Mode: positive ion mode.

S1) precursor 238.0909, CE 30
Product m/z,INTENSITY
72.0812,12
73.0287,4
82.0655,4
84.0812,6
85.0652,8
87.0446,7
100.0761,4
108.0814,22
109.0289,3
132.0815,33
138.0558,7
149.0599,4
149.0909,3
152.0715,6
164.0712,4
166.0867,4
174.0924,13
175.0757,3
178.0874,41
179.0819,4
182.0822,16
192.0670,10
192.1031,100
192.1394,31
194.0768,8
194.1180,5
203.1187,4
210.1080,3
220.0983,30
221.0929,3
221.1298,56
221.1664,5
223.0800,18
Best ion formula, uncertain: C11H13N2O4+. The selected precursor is its M+1 isotope peak.

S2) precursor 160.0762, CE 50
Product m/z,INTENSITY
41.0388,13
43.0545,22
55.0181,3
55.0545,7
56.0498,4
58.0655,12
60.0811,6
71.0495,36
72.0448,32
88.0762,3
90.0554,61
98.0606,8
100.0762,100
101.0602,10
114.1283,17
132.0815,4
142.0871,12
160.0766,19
Composition C10H10NO+; not identified further. This scan alone may not settle the call.

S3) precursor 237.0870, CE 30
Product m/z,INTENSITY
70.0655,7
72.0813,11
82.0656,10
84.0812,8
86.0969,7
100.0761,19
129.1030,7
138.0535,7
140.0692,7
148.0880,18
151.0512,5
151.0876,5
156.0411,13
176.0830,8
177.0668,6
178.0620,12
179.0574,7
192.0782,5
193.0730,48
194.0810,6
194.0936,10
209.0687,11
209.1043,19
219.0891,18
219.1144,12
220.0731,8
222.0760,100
Best ion formula, uncertain: C11H13N2O4+. This scan alone may not settle the call.

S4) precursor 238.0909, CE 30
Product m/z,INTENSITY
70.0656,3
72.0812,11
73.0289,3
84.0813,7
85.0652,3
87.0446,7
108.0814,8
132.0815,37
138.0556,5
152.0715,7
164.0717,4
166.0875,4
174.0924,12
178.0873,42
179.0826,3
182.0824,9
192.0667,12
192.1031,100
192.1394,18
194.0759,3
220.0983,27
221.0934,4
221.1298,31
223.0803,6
Best ion formula, uncertain: C11H13N2O4+. The selected precursor is its M+1 isotope peak.

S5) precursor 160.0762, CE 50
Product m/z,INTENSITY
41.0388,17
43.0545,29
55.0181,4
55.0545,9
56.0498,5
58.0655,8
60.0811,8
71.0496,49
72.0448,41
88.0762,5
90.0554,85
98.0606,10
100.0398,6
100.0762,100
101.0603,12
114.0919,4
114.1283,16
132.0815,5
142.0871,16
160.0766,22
Composition C10H10NO+; not identified further. This scan alone may not settle the call.

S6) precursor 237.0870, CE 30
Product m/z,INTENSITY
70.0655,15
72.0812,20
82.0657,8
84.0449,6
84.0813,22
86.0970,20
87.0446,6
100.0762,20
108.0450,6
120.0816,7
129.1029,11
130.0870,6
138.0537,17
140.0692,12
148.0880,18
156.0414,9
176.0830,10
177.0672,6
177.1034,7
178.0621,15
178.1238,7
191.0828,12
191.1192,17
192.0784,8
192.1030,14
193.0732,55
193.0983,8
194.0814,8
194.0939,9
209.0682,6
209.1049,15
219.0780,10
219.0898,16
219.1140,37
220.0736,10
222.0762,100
Best ion formula, uncertain: C11H13N2O4+. This scan alone may not settle the call.

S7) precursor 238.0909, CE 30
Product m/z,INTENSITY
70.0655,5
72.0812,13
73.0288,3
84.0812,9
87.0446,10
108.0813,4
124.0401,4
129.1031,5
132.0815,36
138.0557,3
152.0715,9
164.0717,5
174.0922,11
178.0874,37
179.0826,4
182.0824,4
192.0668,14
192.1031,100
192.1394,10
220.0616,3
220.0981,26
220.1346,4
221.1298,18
Best ion formula, uncertain: C11H13N2O4+. The selected precursor is its M+1 isotope peak.

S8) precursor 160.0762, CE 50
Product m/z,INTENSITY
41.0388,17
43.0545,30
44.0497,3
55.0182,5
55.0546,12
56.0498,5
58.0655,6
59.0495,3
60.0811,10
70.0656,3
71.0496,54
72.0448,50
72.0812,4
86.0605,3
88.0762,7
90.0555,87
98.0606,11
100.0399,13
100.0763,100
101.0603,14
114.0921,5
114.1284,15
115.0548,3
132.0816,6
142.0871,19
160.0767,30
Composition C10H10NO+; not identified further. This scan alone may not settle the call.

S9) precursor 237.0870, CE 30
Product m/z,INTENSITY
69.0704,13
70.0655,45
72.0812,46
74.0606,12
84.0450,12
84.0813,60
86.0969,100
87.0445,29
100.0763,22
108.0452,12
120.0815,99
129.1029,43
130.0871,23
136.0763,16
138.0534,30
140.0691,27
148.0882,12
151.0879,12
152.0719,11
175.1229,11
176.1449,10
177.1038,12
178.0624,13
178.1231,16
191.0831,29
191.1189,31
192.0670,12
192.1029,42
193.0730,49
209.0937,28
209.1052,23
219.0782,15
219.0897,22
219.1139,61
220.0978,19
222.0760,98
Ion C11H13N2O4+, likely [M+H]+ of C11H12N2O4; structure open.

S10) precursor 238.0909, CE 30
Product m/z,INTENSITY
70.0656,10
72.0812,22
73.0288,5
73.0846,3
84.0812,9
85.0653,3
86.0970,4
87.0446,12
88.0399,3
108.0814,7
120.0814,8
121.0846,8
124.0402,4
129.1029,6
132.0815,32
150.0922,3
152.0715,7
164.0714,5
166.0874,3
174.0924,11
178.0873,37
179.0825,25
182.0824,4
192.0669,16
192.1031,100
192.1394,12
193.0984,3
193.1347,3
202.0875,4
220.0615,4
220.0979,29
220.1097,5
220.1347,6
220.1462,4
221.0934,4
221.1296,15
Best ion formula, uncertain: C11H13N2O4+. The selected precursor is its M+1 isotope peak.

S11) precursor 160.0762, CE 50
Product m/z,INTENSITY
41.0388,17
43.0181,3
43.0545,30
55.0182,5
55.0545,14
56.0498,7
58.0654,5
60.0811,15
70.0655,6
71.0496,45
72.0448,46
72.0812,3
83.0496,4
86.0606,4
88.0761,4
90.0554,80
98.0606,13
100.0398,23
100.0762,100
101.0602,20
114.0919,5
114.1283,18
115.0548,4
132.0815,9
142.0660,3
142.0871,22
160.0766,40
Composition C10H10NO+; not identified further. This scan alone may not settle the call.

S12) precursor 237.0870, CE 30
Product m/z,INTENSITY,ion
84.0812,4,
86.0969,6,
120.0814,100,C8H10N+
219.1139,4,
Ion C11H13N2O4+, likely [M+H]+ of C11H12N2O4; structure open. This scan alone may not settle the call.

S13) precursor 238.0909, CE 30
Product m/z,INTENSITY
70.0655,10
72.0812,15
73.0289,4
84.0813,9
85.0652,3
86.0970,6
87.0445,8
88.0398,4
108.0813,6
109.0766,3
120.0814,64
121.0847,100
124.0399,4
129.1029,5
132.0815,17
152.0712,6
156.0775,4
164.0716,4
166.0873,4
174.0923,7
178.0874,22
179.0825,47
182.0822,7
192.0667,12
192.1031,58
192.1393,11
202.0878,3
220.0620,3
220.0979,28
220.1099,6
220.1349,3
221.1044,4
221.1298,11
Best ion formula, uncertain: C11H13N2O4+. The selected precursor is its M+1 isotope peak.

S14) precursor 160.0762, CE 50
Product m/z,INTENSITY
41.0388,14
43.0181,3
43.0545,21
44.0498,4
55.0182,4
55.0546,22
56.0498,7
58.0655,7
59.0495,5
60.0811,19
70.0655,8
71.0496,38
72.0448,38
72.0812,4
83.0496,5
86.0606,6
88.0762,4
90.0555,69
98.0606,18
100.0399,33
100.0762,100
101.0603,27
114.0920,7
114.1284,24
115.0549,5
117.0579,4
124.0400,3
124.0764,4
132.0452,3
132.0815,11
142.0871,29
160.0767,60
Composition C10H10NO+; not identified further. This scan alone may not settle the call.

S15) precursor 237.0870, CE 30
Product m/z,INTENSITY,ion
120.0813,100,C8H10N+
Ion C11H13N2O4+, likely [M+H]+ of C11H12N2O4; structure open. This scan alone may not settle the call.

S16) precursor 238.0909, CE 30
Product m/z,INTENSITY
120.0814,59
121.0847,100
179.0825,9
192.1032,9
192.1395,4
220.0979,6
Best ion formula, uncertain: C11H13N2O4+. The selected precursor is its M+1 isotope peak.

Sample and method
Acquired on: Thermo Orbitrap Exploris 480
Sample: clinical group: ME/CFS patient; material: feces; extract: 50% methanol, C18 solid phase extraction; sample source: Fecal sample; chromatography: Reversed phase; CORTECS UPLC T3 (50 x 2.1mm, 1.6um); condition: MECFS
Project: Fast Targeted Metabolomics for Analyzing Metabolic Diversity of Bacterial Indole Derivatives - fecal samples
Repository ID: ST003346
